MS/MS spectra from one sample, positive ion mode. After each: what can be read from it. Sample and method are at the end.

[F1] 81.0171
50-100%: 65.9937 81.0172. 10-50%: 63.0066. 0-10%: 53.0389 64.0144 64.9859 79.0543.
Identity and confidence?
Mass differences fit H2O to 63.0066. No confident formula. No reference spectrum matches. Retention time: 1066 s.

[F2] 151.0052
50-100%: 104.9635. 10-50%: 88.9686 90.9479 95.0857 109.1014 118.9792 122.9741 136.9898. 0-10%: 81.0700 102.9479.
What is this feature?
Reads as inorganic or metal-containing ion. Estimated probability 0.80. Retention time: 1067 s.

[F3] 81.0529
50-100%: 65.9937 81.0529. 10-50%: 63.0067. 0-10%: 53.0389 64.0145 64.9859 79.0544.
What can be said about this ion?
Best ion formula, uncertain: C5H6N+. What was isolated is the M+1 isotope of that ion. Retention time: 1068 s.

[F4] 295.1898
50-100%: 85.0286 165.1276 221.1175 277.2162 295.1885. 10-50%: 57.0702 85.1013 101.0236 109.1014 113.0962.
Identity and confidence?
By mass alone: 165.1276 C11H17O+, 113.0962 C7H13O+, 109.1014 C8H13+, 101.0236 C4H5O3+, 85.1013 C6H13+, 85.0286 C4H5O2+, 57.0702 C4H9+. No confident formula. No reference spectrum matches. Retention time: 1069 s.

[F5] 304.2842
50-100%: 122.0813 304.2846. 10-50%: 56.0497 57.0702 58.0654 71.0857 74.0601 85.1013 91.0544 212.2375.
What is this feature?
Ion C17H38NO3+, likely [M+H]+ of C17H37NO3; structure open. Estimated probability 0.79. Retention time: 1069 s.
Annotated peaks: m/z 56.0497 C3H6N+; m/z 57.0702 C4H9+; m/z 58.0654 C3H8N+; m/z 71.0857 C5H11+; m/z 74.0601 C3H8NO+; m/z 85.1013 C6H13+; m/z 91.0544 C7H7+; m/z 122.0813 C4H12NO3+ (C13H26 lost); m/z 212.2375 C14H30N+ (C3H8O3 lost); m/z 304.2846 C17H38NO3+ precursor
Structure candidates for C17H37NO3 [M+H]+, most likely first: N,N-bis(2-hydroxyethyl)tridecan-1-amine oxide, CCCCCCCCCCCCC[N+]([O-])(CCO)CCO (51%); CCCCCCCCCCCC(C)[N+]([O-])(CCO)CCO (in silico) (3%); something else (46%)

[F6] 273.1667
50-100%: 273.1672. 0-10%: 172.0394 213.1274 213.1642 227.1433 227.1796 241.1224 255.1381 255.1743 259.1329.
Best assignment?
No confident formula. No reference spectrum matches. Retention time: 1072 s.

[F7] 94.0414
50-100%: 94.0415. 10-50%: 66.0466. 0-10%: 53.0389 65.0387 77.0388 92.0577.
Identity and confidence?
Mass differences fit CO to 66.0466. By mass alone: 65.0387 C5H5+, 53.0389 C4H5+. No confident formula. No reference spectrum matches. Retention time: 1073 s.

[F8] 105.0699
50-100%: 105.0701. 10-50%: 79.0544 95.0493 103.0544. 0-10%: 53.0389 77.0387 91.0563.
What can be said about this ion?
Ion formula C8H9+; adduct and structure open. Retention time: 1074 s.

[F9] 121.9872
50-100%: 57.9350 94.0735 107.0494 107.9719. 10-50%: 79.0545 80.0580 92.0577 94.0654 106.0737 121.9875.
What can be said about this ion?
Reads as inorganic or metal-containing ion. This scan alone may not settle the call. Estimated probability 0.78. Retention time: 1075 s.

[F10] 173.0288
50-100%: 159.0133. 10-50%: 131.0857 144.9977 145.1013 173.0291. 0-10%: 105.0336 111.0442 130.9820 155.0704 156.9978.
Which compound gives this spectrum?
Mass differences fit C2H4 to 144.9977. By mass alone: 111.0442 C6H7O2+. No confident formula. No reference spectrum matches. Retention time: 1076 s.

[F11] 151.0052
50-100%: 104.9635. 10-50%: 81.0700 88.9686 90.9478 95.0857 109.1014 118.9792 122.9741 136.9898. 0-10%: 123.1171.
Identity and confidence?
Reads as inorganic or metal-containing ion. Estimated probability 0.80. Retention time: 1078 s.

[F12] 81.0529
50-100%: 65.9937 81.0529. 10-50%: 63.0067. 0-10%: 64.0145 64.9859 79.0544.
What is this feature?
Best ion formula, uncertain: C5H6N+. What was isolated is the M+1 isotope of that ion. Retention time: 1079 s.

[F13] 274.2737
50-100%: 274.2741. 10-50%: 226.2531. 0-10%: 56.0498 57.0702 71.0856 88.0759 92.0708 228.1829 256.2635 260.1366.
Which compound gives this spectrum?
Ion C16H36NO2+, likely [M+H]+ of C16H35NO2; structure open. Estimated probability 0.84. Retention time: 1081 s.
Annotated peaks: m/z 56.0498 C3H6N+; m/z 57.0702 C4H9+; m/z 71.0856 C5H11+; m/z 88.0759 C4H10NO+ (C12H26O lost); m/z 92.0708 C3H10NO2+ (C13H26 lost); m/z 226.2531 C15H32N+ (CH4O2 lost); m/z 256.2635 C16H34NO+ (H2O lost); m/z 274.2741 C16H36NO2+ precursor
Structure candidates for C16H35NO2 [M+H]+, most likely first: N-(2-hydroxyethyl)-N-methyltridecan-1-amine oxide, CCCCCCCCCCCCC[N+](C)([O-])CCO (15%); 3-(tridecylamino)propane-1,2-diol, CCCCCCCCCCCCCNCC(O)CO (3%); something else (82%)

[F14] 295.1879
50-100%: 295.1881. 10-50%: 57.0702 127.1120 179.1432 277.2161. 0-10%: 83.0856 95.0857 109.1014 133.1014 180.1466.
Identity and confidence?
Best ion formula, uncertain: C15H28NaO4+. This ion alone may not settle the call. Estimated probability 0.56. Retention time: 1082 s.
Annotated peaks: m/z 57.0702 C4H9+; m/z 83.0856 C6H11+; m/z 95.0857 C7H11+; m/z 109.1014 C8H13+ (C7H15NaO4 lost); m/z 127.1120 C8H15O+ (C7H13NaO3 lost); m/z 133.1014 C10H13+ (C5H15NaO4 lost); m/z 179.1432 C12H19O+ (C3H9NaO3 lost); m/z 295.1881 C15H28NaO4+ precursor

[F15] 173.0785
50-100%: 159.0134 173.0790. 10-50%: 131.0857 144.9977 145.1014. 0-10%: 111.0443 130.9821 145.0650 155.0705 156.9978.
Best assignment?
Best ion formula, uncertain: C6H14NaO4+. This ion alone may not settle the call. Retention time: 1084 s.

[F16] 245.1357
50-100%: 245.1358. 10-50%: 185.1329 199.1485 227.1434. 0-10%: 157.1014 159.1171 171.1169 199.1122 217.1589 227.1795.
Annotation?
By mass alone: 171.1169 C13H15+, 159.1171 C12H15+, 157.1014 C12H13+. No confident formula. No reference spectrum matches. Retention time: 1085 s.

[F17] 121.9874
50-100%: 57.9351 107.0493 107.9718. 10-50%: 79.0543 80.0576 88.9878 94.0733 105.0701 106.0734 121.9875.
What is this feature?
Reads as inorganic or metal-containing ion. This scan alone may not settle the call. Estimated probability 0.78. Retention time: 1085 s.

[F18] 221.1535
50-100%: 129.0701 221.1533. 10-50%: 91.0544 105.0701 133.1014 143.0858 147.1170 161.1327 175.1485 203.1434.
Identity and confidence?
Ion formula C14H21O2+; adduct and structure open. Estimated probability 0.99. Retention time: 1086 s.
Annotated peaks: m/z 91.0544 C7H7+ (C7H14O2 lost); m/z 105.0701 C8H9+ (C6H12O2 lost); m/z 133.1014 C10H13+ (C4H8O2 lost); m/z 143.0858 C11H11+ (C3H10O2 lost); m/z 147.1170 C11H15+ (C3H6O2 lost); m/z 161.1327 C12H17+ (C2H4O2 lost); m/z 175.1485 C13H19+ (CH2O2 lost); m/z 203.1434 C14H19O+ (H2O lost); m/z 221.1533 C14H21O2+ precursor

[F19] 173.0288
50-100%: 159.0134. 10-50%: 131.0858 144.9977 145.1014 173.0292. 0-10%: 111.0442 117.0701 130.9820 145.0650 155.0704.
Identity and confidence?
Mass differences fit C2H4 to 144.9977. By mass alone: 111.0442 C6H7O2+. No confident formula. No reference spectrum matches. Retention time: 1087 s.

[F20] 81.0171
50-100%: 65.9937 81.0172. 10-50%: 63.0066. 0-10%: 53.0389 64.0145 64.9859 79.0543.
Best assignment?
Mass differences fit H2O to 63.0066. No confident formula. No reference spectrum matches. Retention time: 1087 s.

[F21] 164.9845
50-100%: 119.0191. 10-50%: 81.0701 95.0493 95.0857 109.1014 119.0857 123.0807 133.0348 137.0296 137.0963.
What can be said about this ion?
No confident formula. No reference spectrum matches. Retention time: 1090 s.

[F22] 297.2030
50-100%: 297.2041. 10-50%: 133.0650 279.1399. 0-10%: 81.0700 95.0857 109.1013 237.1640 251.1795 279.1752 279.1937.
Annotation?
Mass differences fit H2O to 279.1937. By mass alone: 95.0857 C7H11+, 81.0700 C6H9+. No confident formula. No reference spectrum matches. Retention time: 1093 s.

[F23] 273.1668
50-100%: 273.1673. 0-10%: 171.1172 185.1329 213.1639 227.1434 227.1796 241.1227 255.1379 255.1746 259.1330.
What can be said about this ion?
Best ion formula, uncertain: C18H23O2+. What was isolated is the M+2 isotope of that ion. Estimated probability 0.65. Retention time: 1093 s.

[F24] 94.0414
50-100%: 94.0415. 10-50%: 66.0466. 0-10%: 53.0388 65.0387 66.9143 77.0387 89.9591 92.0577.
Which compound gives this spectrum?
Mass differences fit CO to 66.0466. By mass alone: 65.0387 C5H5+, 53.0388 C4H5+. No confident formula. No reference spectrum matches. Retention time: 1095 s.

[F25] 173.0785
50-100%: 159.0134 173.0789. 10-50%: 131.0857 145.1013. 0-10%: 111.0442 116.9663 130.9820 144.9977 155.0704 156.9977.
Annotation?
Best ion formula, uncertain: C6H14NaO4+. This ion alone may not settle the call. Retention time: 1095 s.

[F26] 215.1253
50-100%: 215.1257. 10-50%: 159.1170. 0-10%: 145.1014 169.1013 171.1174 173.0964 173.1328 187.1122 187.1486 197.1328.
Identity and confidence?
No confident formula. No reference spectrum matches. Retention time: 1095 s.

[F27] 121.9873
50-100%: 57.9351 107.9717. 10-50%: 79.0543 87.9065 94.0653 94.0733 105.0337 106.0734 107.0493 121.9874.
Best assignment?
Reads as inorganic or metal-containing ion. This scan alone may not settle the call. Estimated probability 0.78. Retention time: 1096 s.

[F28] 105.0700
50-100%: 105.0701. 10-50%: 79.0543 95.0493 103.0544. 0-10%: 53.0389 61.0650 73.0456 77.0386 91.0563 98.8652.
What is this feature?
Ion formula C8H9+; adduct and structure open. Retention time: 1096 s.

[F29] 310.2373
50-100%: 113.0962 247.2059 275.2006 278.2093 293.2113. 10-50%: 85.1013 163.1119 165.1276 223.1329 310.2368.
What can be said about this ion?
Best ion formula, uncertain: C18H32NO3+. Estimated probability 0.82. Retention time: 1098 s.
Annotated peaks: m/z 85.1013 C6H13+; m/z 113.0962 C7H13O+ (C11H19NO2 lost); m/z 163.1119 C11H15O+ (C7H17NO2 lost); m/z 165.1276 C11H17O+ (C7H15NO2 lost); m/z 223.1329 C13H19O3+ (C5H13N lost); m/z 247.2059 C17H27O+ (CH5NO2 lost); m/z 275.2006 C18H27O2+ (H2O + NH3 lost); m/z 293.2113 C18H29O3+ (NH3 lost); m/z 310.2368 C18H32NO3+ precursor

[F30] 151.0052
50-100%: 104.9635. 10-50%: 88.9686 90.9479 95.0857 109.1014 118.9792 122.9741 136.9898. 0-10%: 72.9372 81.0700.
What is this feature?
Reads as inorganic or metal-containing ion. Estimated probability 0.80. Retention time: 1100 s.

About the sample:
Acquired on: Q Exactive HF
Material: river surface water
Setting: river, Luxembourg monitoring
Extract: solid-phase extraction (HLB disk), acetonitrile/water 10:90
Method: LC-HRMS Q Exactive HF, positive mode
Data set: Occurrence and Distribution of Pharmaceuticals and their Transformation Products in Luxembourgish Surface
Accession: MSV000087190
